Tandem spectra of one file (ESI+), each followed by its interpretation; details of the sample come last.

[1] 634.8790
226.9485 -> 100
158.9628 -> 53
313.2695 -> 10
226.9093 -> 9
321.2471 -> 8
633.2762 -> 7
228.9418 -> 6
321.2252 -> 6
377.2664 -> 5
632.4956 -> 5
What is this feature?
Likely inorganic or metal-containing ion. Confidence 0.80. It comes off at 9.6 min.

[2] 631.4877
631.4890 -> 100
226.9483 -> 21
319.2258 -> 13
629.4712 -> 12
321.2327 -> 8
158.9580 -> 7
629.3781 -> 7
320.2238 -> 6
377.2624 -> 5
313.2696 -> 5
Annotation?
Ion formula C37H68NaO6+; adduct and structure open. This scan alone may not settle the call. It comes off at 9.3 min.

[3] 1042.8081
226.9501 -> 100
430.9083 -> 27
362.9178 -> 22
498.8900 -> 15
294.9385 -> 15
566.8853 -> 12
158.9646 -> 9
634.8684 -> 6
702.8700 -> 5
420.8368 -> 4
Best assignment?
Best ion formula, uncertain: C64H109NNaO8+. This ion alone may not settle the call. Some main peaks are unassigned, so the spectrum may be mixed. It comes off at 10.8 min.

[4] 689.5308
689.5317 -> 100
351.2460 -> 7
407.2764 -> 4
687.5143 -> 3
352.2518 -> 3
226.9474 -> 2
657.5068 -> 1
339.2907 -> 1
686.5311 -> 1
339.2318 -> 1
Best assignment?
Best ion formula, uncertain: C40H74NaO7+. It comes off at 9.2 min.

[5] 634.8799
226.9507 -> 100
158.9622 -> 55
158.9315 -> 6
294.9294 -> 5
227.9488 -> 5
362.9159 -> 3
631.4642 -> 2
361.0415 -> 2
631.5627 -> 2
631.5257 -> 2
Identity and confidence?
Likely inorganic or metal-containing ion. Confidence 0.80. It comes off at 10.6 min.

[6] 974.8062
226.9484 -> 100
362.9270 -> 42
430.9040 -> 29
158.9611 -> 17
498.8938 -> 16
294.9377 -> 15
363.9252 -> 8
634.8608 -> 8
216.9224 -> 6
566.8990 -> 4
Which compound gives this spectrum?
Best ion formula, uncertain: C63H108NO6+. This scan alone may not settle the call. Some main peaks are unassigned, so the spectrum may be mixed. It comes off at 10.7 min.

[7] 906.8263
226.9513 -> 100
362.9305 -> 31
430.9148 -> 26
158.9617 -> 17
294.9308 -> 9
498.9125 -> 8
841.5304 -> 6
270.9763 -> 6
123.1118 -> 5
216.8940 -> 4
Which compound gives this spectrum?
Likely salt cluster ion: C13H13O26Na14+. This scan alone may not settle the call. Confidence 0.88. It comes off at 10.2 min.

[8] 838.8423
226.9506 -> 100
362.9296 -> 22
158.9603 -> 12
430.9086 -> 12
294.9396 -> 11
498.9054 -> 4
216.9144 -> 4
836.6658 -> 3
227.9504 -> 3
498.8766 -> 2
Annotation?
Likely salt cluster ion: C12H8O20F6Na11+. Confidence 0.89. It comes off at 10.6 min.

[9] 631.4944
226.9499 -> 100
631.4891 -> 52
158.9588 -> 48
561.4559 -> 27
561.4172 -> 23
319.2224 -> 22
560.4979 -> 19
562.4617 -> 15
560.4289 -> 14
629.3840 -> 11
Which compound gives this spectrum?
Best ion formula, uncertain: C37H68NaO6+. This scan alone may not settle the call. Some main peaks are unassigned, so the spectrum may be mixed. It comes off at 9.4 min.

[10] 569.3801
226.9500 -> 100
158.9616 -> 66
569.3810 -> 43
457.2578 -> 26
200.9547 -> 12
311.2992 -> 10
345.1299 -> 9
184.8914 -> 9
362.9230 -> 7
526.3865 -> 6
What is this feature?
Ion formula C33H54NaO6+; adduct and structure open. This ion alone may not settle the call. Some main peaks are unassigned, so the spectrum may be mixed. It comes off at 9.4 min.

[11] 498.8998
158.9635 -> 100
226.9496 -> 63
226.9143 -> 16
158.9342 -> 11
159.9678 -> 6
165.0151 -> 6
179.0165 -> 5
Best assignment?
Likely inorganic or metal-containing ion. This scan alone may not settle the call. Confidence 0.78. It comes off at 9.3 min.

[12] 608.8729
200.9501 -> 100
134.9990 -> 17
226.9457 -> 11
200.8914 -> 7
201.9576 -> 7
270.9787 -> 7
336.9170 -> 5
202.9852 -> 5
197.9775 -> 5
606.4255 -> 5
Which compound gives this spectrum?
Likely inorganic or metal-containing ion. Confidence 0.80. It comes off at 10.7 min.

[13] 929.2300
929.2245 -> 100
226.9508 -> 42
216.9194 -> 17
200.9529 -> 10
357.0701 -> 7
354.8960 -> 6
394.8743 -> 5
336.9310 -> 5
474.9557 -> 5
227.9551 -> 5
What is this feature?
Likely siloxane background ion. This scan alone may not settle the call. Confidence 0.93. It comes off at 9.7 min.

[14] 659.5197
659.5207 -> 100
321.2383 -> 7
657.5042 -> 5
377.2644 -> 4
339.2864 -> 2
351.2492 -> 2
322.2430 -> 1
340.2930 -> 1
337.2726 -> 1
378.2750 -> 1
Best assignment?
Best ion formula, uncertain: C39H72NaO6+. It comes off at 9.2 min.
Peaks:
  321.2383: C18H34NaO3+
  659.5207: precursor

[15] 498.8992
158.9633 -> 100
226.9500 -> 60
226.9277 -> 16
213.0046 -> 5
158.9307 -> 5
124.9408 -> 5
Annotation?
Likely inorganic or metal-containing ion. This scan alone may not settle the call. Confidence 0.78. It comes off at 10.5 min.

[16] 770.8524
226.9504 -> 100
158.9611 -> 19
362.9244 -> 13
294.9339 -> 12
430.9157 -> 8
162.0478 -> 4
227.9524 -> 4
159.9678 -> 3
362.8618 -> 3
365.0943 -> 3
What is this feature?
Likely salt cluster ion: C11H7O18F6Na10+. Confidence 0.90. It comes off at 10.1 min.

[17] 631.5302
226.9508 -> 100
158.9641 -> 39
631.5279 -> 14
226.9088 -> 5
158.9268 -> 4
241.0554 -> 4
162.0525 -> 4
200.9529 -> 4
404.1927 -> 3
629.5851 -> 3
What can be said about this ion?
Likely inorganic or metal-containing ion. This scan alone may not settle the call. Confidence 0.70. It comes off at 10.6 min.

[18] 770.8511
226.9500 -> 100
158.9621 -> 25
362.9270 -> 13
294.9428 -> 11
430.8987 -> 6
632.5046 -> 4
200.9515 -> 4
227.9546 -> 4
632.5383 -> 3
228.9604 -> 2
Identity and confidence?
Likely salt cluster ion: C11H7O18F6Na10+. Confidence 0.90. It comes off at 10.7 min.

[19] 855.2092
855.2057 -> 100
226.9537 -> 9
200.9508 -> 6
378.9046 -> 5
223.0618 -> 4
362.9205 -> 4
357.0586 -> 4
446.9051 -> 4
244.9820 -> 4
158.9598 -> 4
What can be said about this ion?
Best ion formula, uncertain: C42H40NaO18+. This scan alone may not settle the call. It comes off at 9.3 min.

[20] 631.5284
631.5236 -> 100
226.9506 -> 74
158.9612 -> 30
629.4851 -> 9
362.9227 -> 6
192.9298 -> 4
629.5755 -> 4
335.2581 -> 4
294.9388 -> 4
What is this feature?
Likely inorganic or metal-containing ion. Confidence 0.80. It comes off at 10.2 min.

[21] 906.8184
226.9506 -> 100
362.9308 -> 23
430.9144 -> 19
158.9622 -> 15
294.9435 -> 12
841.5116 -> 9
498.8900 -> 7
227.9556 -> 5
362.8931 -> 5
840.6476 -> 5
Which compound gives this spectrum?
Likely salt cluster ion: C13H13O26Na14+. This scan alone may not settle the call. Confidence 0.88. It comes off at 9.7 min.

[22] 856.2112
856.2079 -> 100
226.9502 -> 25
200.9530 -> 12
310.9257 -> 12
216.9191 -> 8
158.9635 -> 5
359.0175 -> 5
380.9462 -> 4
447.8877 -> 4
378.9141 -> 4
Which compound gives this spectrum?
Best ion formula, uncertain: C42H40NaO18+. The selected precursor is its M+1 isotope peak. It comes off at 9.3 min.

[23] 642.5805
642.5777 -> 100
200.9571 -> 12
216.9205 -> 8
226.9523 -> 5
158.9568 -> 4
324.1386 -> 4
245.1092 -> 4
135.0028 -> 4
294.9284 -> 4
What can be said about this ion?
Best ion formula, uncertain: C42H76NO3+. This scan alone may not settle the call. It comes off at 10.6 min.

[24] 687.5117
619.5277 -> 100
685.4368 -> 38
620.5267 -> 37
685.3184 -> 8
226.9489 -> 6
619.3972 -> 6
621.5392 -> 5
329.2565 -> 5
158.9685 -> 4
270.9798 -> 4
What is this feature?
Likely inorganic or metal-containing ion. Confidence 0.80. It comes off at 10.9 min.

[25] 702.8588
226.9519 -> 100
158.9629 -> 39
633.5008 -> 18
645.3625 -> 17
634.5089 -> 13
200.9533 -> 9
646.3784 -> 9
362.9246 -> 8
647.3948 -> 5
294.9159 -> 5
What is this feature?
Likely salt cluster ion: C7H14O21P2Na9+. This scan alone may not settle the call. Confidence 0.80. It comes off at 9.6 min.

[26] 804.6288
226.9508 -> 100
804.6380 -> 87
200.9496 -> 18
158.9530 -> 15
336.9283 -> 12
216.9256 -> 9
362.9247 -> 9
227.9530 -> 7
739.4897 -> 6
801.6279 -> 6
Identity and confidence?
Ion formula C46H87NNaO8+; adduct and structure open. This ion alone may not settle the call. It comes off at 9.6 min.

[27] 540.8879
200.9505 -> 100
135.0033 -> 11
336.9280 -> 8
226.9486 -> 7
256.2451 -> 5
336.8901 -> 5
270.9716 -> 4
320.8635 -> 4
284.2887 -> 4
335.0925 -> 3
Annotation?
Likely inorganic or metal-containing ion. Confidence 0.80. It comes off at 9.3 min.

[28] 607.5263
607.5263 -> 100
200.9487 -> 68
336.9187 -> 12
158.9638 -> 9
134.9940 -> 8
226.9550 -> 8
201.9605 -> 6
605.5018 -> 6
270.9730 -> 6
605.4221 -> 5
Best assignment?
Likely inorganic or metal-containing ion. Confidence 0.80. It comes off at 10.6 min.

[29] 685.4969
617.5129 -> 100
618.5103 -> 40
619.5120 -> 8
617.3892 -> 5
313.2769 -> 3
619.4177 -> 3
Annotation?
Likely siloxane background ion. This scan alone may not settle the call. Confidence 0.86. It comes off at 10.4 min.

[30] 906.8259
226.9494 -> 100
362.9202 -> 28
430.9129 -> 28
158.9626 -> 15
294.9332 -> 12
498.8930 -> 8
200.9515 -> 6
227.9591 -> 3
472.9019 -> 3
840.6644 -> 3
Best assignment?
Likely salt cluster ion: C13H13O26Na14+. Confidence 0.90. It comes off at 10.7 min.

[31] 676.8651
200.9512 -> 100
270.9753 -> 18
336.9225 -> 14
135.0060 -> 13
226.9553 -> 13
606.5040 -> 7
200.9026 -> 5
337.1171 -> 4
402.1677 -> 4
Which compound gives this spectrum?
Likely inorganic or metal-containing ion. Confidence 0.80. It comes off at 10.8 min.

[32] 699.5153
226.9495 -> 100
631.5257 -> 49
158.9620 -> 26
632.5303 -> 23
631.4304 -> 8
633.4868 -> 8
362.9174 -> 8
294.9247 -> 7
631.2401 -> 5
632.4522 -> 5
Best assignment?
Likely inorganic or metal-containing ion. This scan alone may not settle the call. Confidence 0.76. It comes off at 10.6 min.

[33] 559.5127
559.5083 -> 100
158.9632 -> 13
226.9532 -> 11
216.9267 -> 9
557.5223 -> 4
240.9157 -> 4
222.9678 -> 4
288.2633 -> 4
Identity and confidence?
Likely inorganic or metal-containing ion. Confidence 0.80. It comes off at 9.9 min.

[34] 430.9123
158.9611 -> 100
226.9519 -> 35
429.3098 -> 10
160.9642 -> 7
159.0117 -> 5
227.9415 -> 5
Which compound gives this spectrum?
Likely salt cluster ion: C6O6F9Na4+. Confidence 0.95. It comes off at 9.6 min.

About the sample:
Source given for the study: animalia
MS platform: maXis
Preparation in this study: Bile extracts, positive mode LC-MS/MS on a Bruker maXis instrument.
Material: bile
Method: positive mode LC-MS/MS, maXis
Dataset: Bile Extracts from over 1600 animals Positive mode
